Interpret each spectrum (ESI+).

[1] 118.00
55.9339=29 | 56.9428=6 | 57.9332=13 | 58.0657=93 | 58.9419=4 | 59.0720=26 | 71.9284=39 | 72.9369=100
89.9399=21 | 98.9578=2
Likely inorganic or metal-containing ion. Retention time: 0.3 min.

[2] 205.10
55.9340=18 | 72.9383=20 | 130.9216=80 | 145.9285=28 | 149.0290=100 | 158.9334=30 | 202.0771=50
Likely inorganic or metal-containing ion. This scan alone may not settle the call. Retention time: 0.3 min.

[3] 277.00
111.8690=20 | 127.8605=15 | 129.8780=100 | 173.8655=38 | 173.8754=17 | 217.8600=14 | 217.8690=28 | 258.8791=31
Likely inorganic or metal-containing ion. Retention time: 0.3 min.

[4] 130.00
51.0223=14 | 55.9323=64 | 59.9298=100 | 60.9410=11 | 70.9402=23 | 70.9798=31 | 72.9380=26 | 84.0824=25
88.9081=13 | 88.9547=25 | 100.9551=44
Likely inorganic or metal-containing ion. Retention time: 0.3 min.

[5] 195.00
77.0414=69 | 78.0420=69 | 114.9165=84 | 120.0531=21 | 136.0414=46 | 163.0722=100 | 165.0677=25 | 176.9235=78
Likely inorganic or metal-containing ion. This scan alone may not settle the call. Retention time: 0.3 min.

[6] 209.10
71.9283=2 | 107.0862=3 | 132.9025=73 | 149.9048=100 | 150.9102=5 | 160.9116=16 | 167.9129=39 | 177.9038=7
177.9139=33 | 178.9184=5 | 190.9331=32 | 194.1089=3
Likely inorganic or metal-containing ion. Retention time: 0.3 min.

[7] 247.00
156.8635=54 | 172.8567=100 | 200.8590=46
Likely inorganic or metal-containing ion. This scan alone may not settle the call. Retention time: 0.3 min.

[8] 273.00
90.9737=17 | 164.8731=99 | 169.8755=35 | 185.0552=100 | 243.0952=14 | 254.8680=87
Likely inorganic or metal-containing ion. This scan alone may not settle the call. The spectrum may be mixed. Retention time: 0.3 min.

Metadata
Organism: Mus musculus
MS platform: ABI Sciex 5600 TripleTOF
Sample metadata: treatment: none (chow diet); genotype: Ahr heterozygous (Ahr+/-); material: serum; chromatography: Reversed phase; ACQUITY UPLC BEH C18 (100 x 2.1mm,1.7um)
Title: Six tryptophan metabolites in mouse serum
